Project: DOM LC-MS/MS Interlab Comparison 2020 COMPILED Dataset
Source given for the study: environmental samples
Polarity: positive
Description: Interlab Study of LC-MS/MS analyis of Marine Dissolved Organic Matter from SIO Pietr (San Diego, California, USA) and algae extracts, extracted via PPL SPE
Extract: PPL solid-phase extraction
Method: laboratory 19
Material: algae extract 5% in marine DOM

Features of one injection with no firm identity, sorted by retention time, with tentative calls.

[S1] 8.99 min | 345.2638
95.0855 | 9999 = C7H11+ / 277.2162 | 9252 = C18H29O2+ (loss of CH8O3) / 121.1011 | 8565 /
113.0960 | 8283 = C7H13O+ / 285.1486 | 8006 / 85.1012 | 7836 = C6H13+ /
202.0777 | 7818 / 81.0699 | 7548 = C6H9+ / 313.1798 | 7454 /
109.1011 | 7283 = C8H13+ / 295.2268 | 7254 = C18H31O3+ (loss of CH6O2) / 107.0855 | 6725 = C8H11+ /
123.0804 | 6678 / 99.0440 | 6496 = C5H7O2+ / 93.0699 | 6484 = C7H9+ /
97.0648 | 6443 = C6H9O+ / 109.0647 | 6207 = C7H9O+ / 123.0416 | 6016 /
285.1850 | 5905 / 271.1691 | 5772 / 133.1012 | 5708 = C10H13+ /
69.0699 | 5455 = C5H9+ / 83.0855 | 5434 = C6H11+ / 313.1435 | 5232 /
125.0960 | 5191 = C8H13O+ / 119.0855 | 5158 = C9H11+ / 149.0961 | 4950 = C10H13O+ (loss of C9H24O4) /
327.1956 | 4717
ID: C19H37O5+; most likely C19H36O5 as [M+H]+. No structure assigned.

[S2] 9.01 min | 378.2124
202.0777 | 9999 / 97.0648 | 8232 = C6H9O+ / 99.0440 | 6865 = C5H7O2+ /
57.0335 | 6733 = C3H5O+ / 85.0648 | 4875 = C5H9O+ / 101.0597 | 4807 = C5H9O2+ /
115.0753 | 4626 = C6H11O2+ / 59.0492 | 4091 = C3H7O+ / 113.0597 | 4091 = C6H9O2+ /
123.0804 | 3764 / 71.0492 | 3564 = C4H7O+ / 111.0804 | 3366 = C7H11O+ /
95.0855 | 3239 = C7H11+ / 141.0909 | 3120 = C8H13O2+ / 55.0543 | 3081 = C4H7+ /
73.0648 | 2439 = C4H9O+ / 142.0988 | 2131 / 83.0491 | 1905 = C5H7O+ /
137.0960 | 1771 = C9H13O+ / 85.0284 | 1719 = C4H5O2+ / 69.0699 | 1709 = C5H9+ /
109.1012 | 1660 = C8H13+ / 99.0803 | 1647 = C6H11O+ / 81.0699 | 1557 = C6H9+ /
131.0703 | 1525 = C6H11O3+ / 378.2126 | 1494 = C17H32NO8+ precursor / 125.0598 | 1472 = C7H9O2+ /
93.0698 | 1455 = C7H9+
ID: C17H32NO8+; most likely C17H28O8 as [M+NH4]+. No structure assigned.
Structure candidates for C17H28O8 [M+NH4]+, most likely first: C(OCC(COCC1CO1)(COCC1CO1)COCC1CO1)C1CO1, p=0.13 | other, p=0.87

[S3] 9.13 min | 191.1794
173.1324 | 9999 / 191.1794 | 4918 = C14H23+ precursor / 131.0855 | 4264 /
107.0855 | 3892 = C8H11+ (loss of C6H12) / 121.1011 | 3800 / 135.1168 | 3647 = C10H15+ (loss of C4H8) /
93.0698 | 2338 = C7H9+ (loss of C7H14) / 147.1168 | 2309 = C11H15+ (loss of C3H8) / 95.0855 | 2206 = C7H11+ (loss of C7H12) /
145.1012 | 1983 / 149.0961 | 1612 / 149.1325 | 1407 = C11H17+ (loss of C3H6) /
109.1011 | 1342 = C8H13+ (loss of C6H10) / 81.0699 | 1326 = C6H9+ (loss of C8H14) / 83.0855 | 1212 = C6H11+ (loss of C8H12) /
133.1012 | 1024 = C10H13+ (loss of C4H10) / 105.0698 | 958 = C8H9+ (loss of C6H14) / 69.0699 | 957 = C5H9+ (loss of C9H14) /
91.0542 | 946 = C7H7+ (loss of C7H16) / 135.0804 | 890 / 119.0855 | 881 = C9H11+ (loss of C5H12) /
163.1118 | 810 / 117.0698 | 790 / 109.0647 | 766 /
79.0542 | 753 = C6H7+ (loss of C8H16) / 163.1482 | 638 = C12H19+ (loss of C2H4) / 67.0542 | 627 = C5H7+ (loss of C9H16) /
173.0961 | 559
ID: The ion is C14H23+.

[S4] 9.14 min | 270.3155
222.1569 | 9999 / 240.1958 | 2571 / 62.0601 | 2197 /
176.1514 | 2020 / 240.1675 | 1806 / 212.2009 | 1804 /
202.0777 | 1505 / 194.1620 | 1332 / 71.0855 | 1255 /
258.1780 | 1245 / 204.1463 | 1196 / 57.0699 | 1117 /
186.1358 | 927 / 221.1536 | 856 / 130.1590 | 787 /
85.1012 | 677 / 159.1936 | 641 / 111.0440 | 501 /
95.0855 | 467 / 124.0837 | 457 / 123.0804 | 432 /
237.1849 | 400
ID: Small ions: 130.1590 C8H20N+, 85.1012 C6H13+, 71.0855 C5H11+, 62.0601 C2H8NO+, 57.0699 C4H9+.

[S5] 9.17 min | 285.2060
253.1798 | 9999 = C15H25O3+ (loss of CH4O) / 235.1692 | 8432 = C15H23O2+ (loss of CH6O2) / 123.0804 | 6991 /
95.0855 | 6547 = C7H11+ (loss of C9H18O4) / 97.0648 | 5371 = C6H9O+ (loss of C10H20O3) / 109.1011 | 5078 = C8H13+ (loss of C8H16O4) /
221.1536 | 4875 = C14H21O2+ (loss of C2H8O2) / 69.0699 | 4824 = C5H9+ / 225.1848 | 4692 = C14H25O2+ (loss of C2H4O2) /
81.0699 | 4670 = C6H9+ / 202.0777 | 4516 / 121.1011 | 4502 /
133.1011 | 4404 = C10H13+ (loss of C6H16O4) / 225.1274 | 4148 / 83.0855 | 4116 = C6H11+ /
175.1481 | 3913 = C13H19+ (loss of C3H10O4) / 107.0855 | 3859 = C8H11+ (loss of C8H18O4) / 119.0855 | 3757 = C9H11+ (loss of C7H18O4) /
113.0596 | 3452 = C6H9O2+ (loss of C10H20O2) / 101.0596 | 3391 = C5H9O2+ (loss of C11H20O2) / 85.0648 | 3354 = C5H9O+ /
147.1168 | 3310 = C11H15+ (loss of C5H14O4) / 135.1168 | 3191 = C10H15+ (loss of C6H14O4) / 109.0647 | 3069 = C7H9O+ (loss of C9H20O3) /
189.1637 | 3034 = C14H21+ (loss of C2H8O4) / 111.0804 | 2971 = C7H11O+ (loss of C9H18O3) / 137.0961 | 2954 = C9H13O+ (loss of C7H16O3) /
93.0699 | 2929 = C7H9+ (loss of C9H20O4)
ID: C16H29O4+; most likely C16H28O4 as [M+H]+. No structure assigned.

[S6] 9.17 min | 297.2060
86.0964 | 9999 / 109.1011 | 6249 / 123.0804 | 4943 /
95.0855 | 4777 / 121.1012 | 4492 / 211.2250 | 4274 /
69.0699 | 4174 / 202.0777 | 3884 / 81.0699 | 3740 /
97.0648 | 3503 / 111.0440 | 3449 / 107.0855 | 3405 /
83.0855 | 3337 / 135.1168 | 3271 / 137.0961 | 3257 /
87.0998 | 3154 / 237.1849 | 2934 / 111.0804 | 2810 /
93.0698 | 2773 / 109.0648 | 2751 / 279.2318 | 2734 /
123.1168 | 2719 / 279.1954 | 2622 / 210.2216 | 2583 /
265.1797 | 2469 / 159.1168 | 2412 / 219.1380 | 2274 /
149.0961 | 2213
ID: Losses from the precursor: H2O to 279.1954, CH4O to 265.1797, C2H4O2 to 237.1849. Small ions: 149.0961 C10H13O+, 137.0961 C9H13O+, 135.1168 C10H15+, 123.1168 C9H15+, 111.0804 C7H11O+, 111.0440 C6H7O2+, 109.1011 C8H13+, 109.0648 C7H9O+, 107.0855 C8H11+, 97.0648 C6H9O+, 95.0855 C7H11+, 93.0698 C7H9+, 86.0964 C5H12N+, 83.0855 C6H11+, 81.0699 C6H9+, 69.0699 C5H9+. Often a marker: 86.0964 (leucine or isoleucine immonium); isomers are possible.

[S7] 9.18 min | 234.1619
234.1621 | 9999 = C12H25ClNO+ precursor / 83.0855 | 3879 = C6H11+ (loss of C6H14ClNO) / 202.0777 | 3706 /
97.1011 | 2971 = C7H13+ (loss of C5H12ClNO) / 163.1481 | 2790 / 198.1853 | 2074 = C12H24NO+ (loss of HCl) /
181.1587 | 1620 / 69.0699 | 1485 = C5H9+ (loss of C7H16ClNO) / 100.0757 | 1296 = C5H10NO+ (loss of C7H15Cl) /
81.0699 | 1284 = C6H9+ (loss of C6H16ClNO) / 107.0855 | 1239 = C8H11+ (loss of C4H14ClNO) / 114.0913 | 1209 = C6H12NO+ (loss of C6H13Cl) /
97.0647 | 1200 = C6H9O+ (loss of C6H16ClN) / 95.0855 | 1186 = C7H11+ (loss of C5H14ClNO) / 121.1011 | 1134 /
57.0699 | 1031 = C4H9+ (loss of C8H16ClNO) / 55.0543 | 940 = C4H7+ (loss of C8H18ClNO) / 111.0804 | 790 = C7H11O+ (loss of C5H14ClN) /
71.0856 | 739 = C5H11+ (loss of C7H14ClNO) / 86.0600 | 724 = C4H8NO+ (loss of C8H17Cl) / 125.0961 | 687 = C8H13O+ (loss of C4H12ClN) /
109.1011 | 641 = C8H13+ (loss of C4H12ClNO) / 128.1070 | 619 = C7H14NO+ (loss of C5H11Cl) / 93.0698 | 538 = C7H9+ (loss of C5H16ClNO) /
135.1168 | 524 / 71.0491 | 487 = C4H7O+ (loss of C8H18ClN) / 203.0805 | 486 /
85.0648 | 454 = C5H9O+ (loss of C7H16ClN)
ID: Tentatively 12-chlorododecanamide, NC(=O)CCCCCCCCCCCCl or a related isomer (C12H24ClNO, [M+H]+). This scan alone may not settle the call.
Structure candidates for C12H24ClNO [M+H]+, most likely first: 12-chlorododecanamide, NC(=O)CCCCCCCCCCCCl, p=0.62 | other, p=0.38

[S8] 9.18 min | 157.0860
97.0647 | 9999 = C6H9O+ (loss of C2H4O2) / 69.0699 | 6586 = C5H9+ (loss of C3H4O3) / 142.0777 | 6429 /
97.1011 | 6246 / 43.0178 | 5947 = C2H3O+ (loss of C6H10O2) / 99.0440 | 4476 = C5H7O2+ (loss of C3H6O) /
83.0855 | 4344 = C6H11+ (loss of C2H2O3) / 111.0804 | 4065 = C7H11O+ (loss of CH2O2) / 55.0543 | 3567 = C4H7+ (loss of C4H6O3) /
125.0961 | 3250 / 157.0859 | 2996 = C8H13O3+ precursor / 129.0698 | 2671 /
99.0804 | 2299 = C6H11O+ (loss of C2H2O2) / 139.0753 | 2222 = C8H11O2+ (loss of H2O) / 93.0698 | 1913 = C7H9+ (loss of CH2O2 + H2O) /
139.1116 | 1846 / 125.0597 | 1748 = C7H9O2+ (loss of CH4O) / 121.1011 | 1634 /
111.1168 | 1562 / 115.0753 | 1507 = C6H11O2+ (loss of C2H2O) / 73.0648 | 1409 = C4H9O+ (loss of C4H4O2) /
81.0699 | 1370 = C6H9+ (loss of C2H4O3) / 79.0542 | 1320 = C6H7+ (loss of C2H6O3) / 101.0596 | 1305 = C5H9O2+ (loss of C3H4O) /
85.0284 | 1218 = C4H5O2+ (loss of C4H8O) / 115.9641 | 1086 / 95.0855 | 1050 = C7H11+ (loss of CH2O3) /
83.0491 | 1042 = C5H7O+ (loss of C3H6O2)
ID: C8H13O3+; most likely C8H12O3 as [M+H]+. No structure assigned.

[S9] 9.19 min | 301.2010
95.0855 | 9999 = C7H11+ / 113.0597 | 9821 = C6H9O2+ (loss of C10H20O3) / 97.0647 | 8865 = C6H9O+ /
219.1380 | 7757 = C14H19O2+ (loss of C2H10O3) / 85.0648 | 7668 = C5H9O+ / 202.0777 | 7557 /
173.1325 | 7486 = C13H17+ (loss of C3H12O5) / 237.1485 | 7352 = C14H21O3+ (loss of C2H8O2) / 81.0699 | 7321 = C6H9+ /
109.1011 | 7219 = C8H13+ (loss of C8H16O5) / 241.1223 | 6828 / 107.0855 | 6298 = C8H11+ (loss of C8H18O5) /
283.1693 | 5845 / 121.1011 | 5822 / 101.0596 | 5186 = C5H9O2+ /
133.1011 | 5084 = C10H13+ (loss of C6H16O5) / 191.1430 | 5000 = C13H19O+ (loss of C3H10O4) / 99.0440 | 4897 = C5H7O2+ /
123.0804 | 4879 / 255.1592 | 4839 = C14H23O4+ (loss of C2H6O) / 241.1586 | 4822 /
93.0698 | 4724 = C7H9+ / 223.1692 | 4715 = C14H23O2+ (loss of C2H6O3) / 119.0855 | 4639 = C9H11+ (loss of C7H18O5) /
159.1168 | 4395 = C12H15+ (loss of C4H14O5) / 83.0855 | 4339 = C6H11+ / 69.0699 | 4263 = C5H9+ /
137.0961 | 4223 = C9H13O+ (loss of C7H16O4)
ID: C16H29O5+; most likely C16H28O5 as [M+H]+. No structure assigned.

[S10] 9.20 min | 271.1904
221.1535 | 9999 = C14H21O2+ (loss of CH6O2) / 175.1481 | 3518 = C13H19+ (loss of C2H8O4) / 193.1586 | 2827 = C13H21O+ (loss of C2H6O3) /
253.1797 | 1792 = C15H25O3+ (loss of H2O) / 203.1430 | 1716 = C14H19O+ (loss of CH8O3) / 239.1641 | 1539 = C14H23O3+ (loss of CH4O) /
119.0855 | 1230 = C9H11+ (loss of C6H16O4) / 202.0777 | 1161 / 133.1011 | 1001 = C10H13+ (loss of C5H14O4) /
123.0804 | 961 / 165.0910 | 904 / 257.1747 | 793 = C14H25O4+ (loss of CH2) /
95.0855 | 702 = C7H11+ (loss of C8H16O4) / 137.0960 | 628 = C9H13O+ (loss of C6H14O3) / 185.1324 | 626 = C14H17+ (loss of CH10O4) /
109.1011 | 555 = C8H13+ (loss of C7H14O4) / 81.0699 | 438 = C6H9+ (loss of C9H18O4) / 121.1011 | 424 /
161.1324 | 413 = C12H17+ (loss of C3H10O4)
ID: Tentatively the lipid FA 14:2;O2 methyl ester (C15H26O4, [M+H]+).

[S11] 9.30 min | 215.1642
202.0777 | 9999 / 95.0855 | 8601 = C7H11+ (loss of C5H12O3) / 215.1641 | 7343 = C12H23O3+ precursor /
81.0699 | 5741 = C6H9+ (loss of C6H14O3) / 123.0804 | 4528 / 109.1011 | 3522 = C8H13+ (loss of C4H10O3) /
151.1481 | 3399 = C11H19+ (loss of CH2O2 + H2O) / 83.0855 | 3360 = C6H11+ (loss of C6H12O3) / 121.1012 | 3185 /
69.0699 | 3041 = C5H9+ (loss of C7H14O3) / 97.0648 | 2944 = C6H9O+ (loss of C6H14O2) / 187.1117 | 2030 /
145.1013 | 1938 = C11H13+ (loss of CH10O3) / 159.1169 | 1901 / 173.1324 | 1685 /
169.1050 | 1646 / 161.1326 | 1600 = C12H17+ (loss of 3 H2O) / 173.0962 | 1536 /
93.0699 | 1484 = C7H9+ (loss of C5H14O3) / 107.0855 | 1361 = C8H11+ (loss of C4H12O3) / 203.0810 | 1296 /
67.0543 | 1266 = C5H7+ (loss of C7H16O3) / 119.0855 | 1220 = C9H11+ (loss of C3H12O3) / 169.1011 | 1208 /
131.0856 | 1169 = C10H11+ (loss of C2H12O3) / 105.0698 | 1101 = C8H9+ (loss of C4H14O3) / 109.0648 | 1101 = C7H9O+ (loss of C5H14O2) /
71.0492 | 1084 = C4H7O+ (loss of C8H16O2)
ID: C12H23O3+; most likely C12H22O3 as [M+H]+. No structure assigned.

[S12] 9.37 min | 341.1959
109.1011 | 9999 = C8H13+ / 97.0648 | 9375 = C6H9O+ / 95.0855 | 9329 = C7H11+ /
291.1955 | 9140 / 263.2005 | 9053 = C17H27O2+ (loss of CH2O4) / 123.0804 | 8102 /
121.1011 | 7499 / 137.0961 | 7070 = C9H13O+ / 207.1016 | 6814 = C12H15O3+ (loss of C6H14O3) /
113.0596 | 6630 = C6H9O2+ / 202.0777 | 6370 / 107.0855 | 6272 = C8H11+ /
69.0699 | 5817 = C5H9+ / 109.0647 | 5506 = C7H9O+ / 81.0699 | 5168 = C6H9+ /
209.0784 | 5005 / 235.0964 | 4716 / 111.0804 | 4496 = C7H11O+ /
83.0855 | 4401 = C6H11+ / 93.0698 | 4348 = C7H9+ / 111.0440 | 4102 = C6H7O2+ /
119.0855 | 3816 = C9H11+ / 123.1168 | 3801 = C9H15+ / 135.1168 | 3796 = C10H15+ /
99.0440 | 3665 = C5H7O2+ / 341.1943 | 3647 = C18H29O6+ precursor / 179.1066 | 3612 = C11H15O2+ (loss of C7H14O4) /
151.1117 | 3553 = C10H15O+ (loss of C8H14O5)
ID: Tentative composition C18H29O6+.

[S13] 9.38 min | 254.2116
254.2115 | 9999 = C15H28NO2+ precursor / 202.0777 | 4118 / 208.2060 | 3318 = C14H26N+ (loss of CH2O2) /
95.0855 | 3261 = C7H11+ (loss of C8H17NO2) / 109.1012 | 3225 = C8H13+ (loss of C7H15NO2) / 69.0699 | 2656 = C5H9+ (loss of C10H19NO2) /
121.1011 | 1953 / 138.1277 | 1837 = C9H16N+ (loss of C6H12O2) / 83.0855 | 1831 = C6H11+ (loss of C9H17NO2) /
81.0699 | 1822 = C6H9+ (loss of C9H19NO2) / 135.1168 | 1809 = C10H15+ (loss of C5H13NO2) / 191.1795 | 1677 = C14H23+ (loss of CH5NO2) /
97.1012 | 1517 = C7H13+ (loss of C8H15NO2) / 152.1434 | 1363 = C10H18N+ (loss of C5H10O2) / 226.2165 | 1205 = C14H28NO+ (loss of CO) /
67.0543 | 1193 = C5H7+ (loss of C10H21NO2) / 57.0699 | 1177 = C4H9+ (loss of C11H19NO2) / 198.0808 | 1116 /
71.0855 | 1088 = C5H11+ (loss of C10H17NO2) / 209.1899 | 1077 = C14H25O+ (loss of CH3NO) / 107.0855 | 1002 = C8H11+ (loss of C7H17NO2) /
166.1590 | 978 = C11H20N+ (loss of C4H8O2) / 236.2009 | 962 = C15H26NO+ (loss of H2O) / 111.1167 | 911 = C8H15+ (loss of C7H13NO2) /
222.1566 | 851 / 93.0699 | 827 = C7H9+ (loss of C8H19NO2) / 111.0804 | 771 = C7H11O+ (loss of C8H17NO) /
149.1325 | 763 = C11H17+ (loss of C4H11NO2)
ID: The ion is C15H28NO2+.

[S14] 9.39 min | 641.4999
202.0777 | 9999 / 123.0416 | 9589 / 97.0648 | 8564 = C6H9O+ /
123.0804 | 8280 / 95.0855 | 6957 = C7H11+ / 99.0440 | 6430 = C5H7O2+ /
113.0596 | 6039 = C6H9O2+ / 121.1011 | 4641 / 81.0699 | 4521 = C6H9+ /
109.1012 | 4467 = C8H13+ / 181.0833 | 4165 / 137.0571 | 4069 /
111.0804 | 3982 = C7H11O+ / 109.0647 | 3725 = C7H9O+ / 107.0855 | 3713 = C8H11+ /
197.0783 | 3296 / 93.0699 | 3195 = C7H9+ / 83.0491 | 3071 = C5H7O+ /
101.0596 | 2822 = C5H9O2+ / 95.0491 | 2715 = C6H7O+ / 137.0961 | 2649 = C9H13O+ /
105.0698 | 2566 = C8H9+ / 133.1012 | 2524 = C10H13+ / 69.0699 | 2401 = C5H9+ /
125.0597 | 2297 = C7H9O2+ / 195.0988 | 2259 / 99.0804 | 2253 = C6H11O+ /
119.0854 | 2189 = C9H11+
ID: Tentative composition C37H69O8+. This scan alone may not settle the call.

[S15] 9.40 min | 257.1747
202.0777 | 9999 / 257.1747 | 4130 = C14H25O4+ precursor / 175.1481 | 2822 = C13H19+ (loss of CH6O4) /
119.0855 | 2102 = C9H11+ (loss of C5H14O4) / 193.1587 | 1889 = C13H21O+ (loss of CH2O2 + H2O) / 95.0855 | 1770 = C7H11+ (loss of C7H14O4) /
109.1011 | 1388 = C8H13+ (loss of C6H12O4) / 203.0810 | 1383 / 133.1012 | 1376 = C10H13+ (loss of C4H12O4) /
69.0699 | 1260 = C5H9+ (loss of C9H16O4) / 221.1535 | 1238 = C14H21O2+ (loss of 2 H2O) / 81.0699 | 1221 = C6H9+ (loss of C8H16O4) /
137.0961 | 1209 = C9H13O+ (loss of C5H12O3) / 121.1011 | 1041 / 83.0856 | 917 = C6H11+ (loss of C8H14O4) /
123.0804 | 916 / 97.1013 | 835 = C7H13+ (loss of C7H12O4) / 111.0804 | 750 = C7H11O+ (loss of C7H14O3) /
203.1430 | 745 = C14H19O+ (loss of 3 H2O) / 113.0597 | 708 = C6H9O2+ (loss of C8H16O2) / 147.1167 | 699 = C11H15+ (loss of C3H10O4) /
111.0441 | 698 = C6H7O2+ (loss of C8H18O2) / 123.1169 | 687 = C9H15+ (loss of C5H10O4) / 193.1223 | 683 = C12H17O2+ (loss of C2H8O2) /
55.0543 | 680 = C4H7+ / 67.0543 | 676 = C5H7+ (loss of C9H18O4) / 93.0699 | 671 = C7H9+ (loss of C7H16O4) /
239.1644 | 664 = C14H23O3+ (loss of H2O)
ID: C14H25O4+; most likely C14H24O4 as [M+H]+. No structure assigned.

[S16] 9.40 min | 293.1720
293.1725 | 9999 = C15H26NaO4+ precursor / 123.0804 | 1319 / 109.1011 | 1306 = C8H13+ (loss of C7H13NaO4) /
95.0855 | 1053 = C7H11+ (loss of C8H15NaO4) / 202.0777 | 878 / 121.1011 | 787 /
107.0855 | 771 = C8H11+ (loss of C7H15NaO4) / 123.1168 | 756 = C9H15+ (loss of C6H11NaO4) / 275.2005 | 718 /
81.0699 | 633 = C6H9+ / 69.0699 | 603 = C5H9+ / 119.0855 | 539 = C9H11+ (loss of C6H15NaO4) /
149.1325 | 527 = C11H17+ (loss of C4H9NaO4) / 261.1485 | 493 / 137.0961 | 482 = C9H13O+ (loss of C6H13NaO3) /
83.0855 | 455 = C6H11+ / 93.0699 | 440 = C7H9+ / 233.1536 | 420 = C15H21O2+ (loss of H5NaO2) /
135.1168 | 411 = C10H15+ (loss of C5H11NaO4) / 159.1167 | 388 = C12H15+ (loss of C3H11NaO4) / 133.1011 | 377 = C10H13+ (loss of C5H13NaO4) /
219.1379 | 371 = C14H19O2+ (loss of CH7NaO2) / 173.1325 | 356 = C13H17+ (loss of C2H9NaO4) / 145.1011 | 341 = C11H13+ (loss of C4H13NaO4) /
125.0960 | 340 = C8H13O+ (loss of C7H13NaO3) / 111.0440 | 339 = C6H7O2+ (loss of C9H19NaO2) / 147.1168 | 334 = C11H15+ (loss of C4H11NaO4) /
97.0648 | 328 = C6H9O+ (loss of C9H17NaO3)
ID: C15H26NaO4+; most likely C15H26O4 as [M+Na]+. No structure assigned.

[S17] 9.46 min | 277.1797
89.0597 | 9999 / 71.0855 | 4194 = C5H11+ / 151.0965 | 2780 /
85.1012 | 2336 = C6H13+ (loss of C11H12O3) / 57.0699 | 2173 = C4H9+ / 133.0859 | 1385 /
202.0777 | 1240 / 277.1795 | 1062 = C17H25O3+ precursor / 245.1536 | 826 = C16H21O2+ (loss of CH4O) /
130.0862 | 657 / 165.0545 | 551 = C9H9O3+ (loss of C8H16) / 123.0804 | 497 /
109.1012 | 490 = C8H13+ (loss of C9H12O3) / 121.1012 | 465 / 59.0492 | 435 = C3H7O+ /
95.0855 | 433 = C7H11+ (loss of C10H14O3) / 69.0699 | 425 = C5H9+
ID: C17H25O3+; most likely C17H24O3 as [M+H]+. No structure assigned.

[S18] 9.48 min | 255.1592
202.0777 | 9999 / 111.0440 | 3620 = C6H7O2+ (loss of C8H16O2) / 237.1484 | 2663 = C14H21O3+ (loss of H2O) /
237.1850 | 2602 / 181.1587 | 2308 = C12H21O+ (loss of C2H2O3) / 121.1011 | 2292 /
95.0855 | 2127 = C7H11+ (loss of C7H12O4) / 109.1012 | 1971 = C8H13+ (loss of C6H10O4) / 137.0960 | 1754 = C9H13O+ (loss of C5H10O3) /
255.1591 | 1675 = C14H23O4+ precursor / 107.0854 | 1616 = C8H11+ (loss of C6H12O4) / 191.1794 | 1588 /
83.0856 | 1467 = C6H11+ (loss of C8H12O4) / 69.0699 | 1284 = C5H9+ (loss of C9H14O4) / 81.0699 | 1238 = C6H9+ (loss of C8H14O4) /
123.0804 | 1152 / 209.1536 | 1128 = C13H21O2+ (loss of CH2O2) / 135.1169 | 1113 = C10H15+ (loss of C4H8O4) /
123.1168 | 1082 = C9H15+ (loss of C5H8O4) / 149.0962 | 1025 = C10H13O+ (loss of C4H10O3) / 111.0804 | 1024 = C7H11O+ (loss of C7H12O3) /
83.0492 | 985 = C5H7O+ (loss of C9H16O3) / 181.1222 | 984 = C11H17O2+ (loss of C3H6O2) / 135.0805 | 959 = C9H11O+ (loss of C5H12O3) /
85.0648 | 958 = C5H9O+ (loss of C9H14O3) / 203.0810 | 901 / 177.1639 | 884 = C13H21+ (loss of CH2O4) /
195.1381 | 866 = C12H19O2+ (loss of C2H4O2)
ID: C14H23O4+; most likely C14H22O4 as [M+H]+. No structure assigned.

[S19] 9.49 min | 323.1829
323.1831 | 9999 = C16H28NaO5+ precursor / 202.0777 | 1471 / 109.1011 | 1354 = C8H13+ /
123.0804 | 1225 / 95.0855 | 1109 = C7H11+ / 121.1011 | 958 /
291.1955 | 895 / 305.2112 | 785 / 123.1168 | 778 = C9H15+ /
69.0699 | 765 = C5H9+ / 137.0961 | 754 = C9H13O+ (loss of C7H15NaO4) / 109.0647 | 711 = C7H9O+ /
107.0855 | 704 = C8H11+ / 81.0699 | 673 = C6H9+ / 135.1168 | 632 = C10H15+ (loss of C6H13NaO5) /
97.0647 | 592 = C6H9O+ / 83.0855 | 562 = C6H11+ / 273.1850 | 538 /
165.0911 | 502 = C10H13O2+ (loss of C6H15NaO3) / 119.0855 | 491 = C9H11+ / 133.1012 | 482 = C10H13+ (loss of C6H15NaO5) /
113.0597 | 464 = C6H9O2+ / 85.0648 | 430 = C5H9O+ / 177.1274 | 409 = C12H17O+ (loss of C4H11NaO4) /
111.0804 | 407 = C7H11O+ / 149.1324 | 399 = C11H17+ (loss of C5H11NaO5) / 93.0699 | 390 = C7H9+ /
97.1011 | 390 = C7H13+
ID: The ion is C16H28NaO5+. This ion alone may not settle the call.
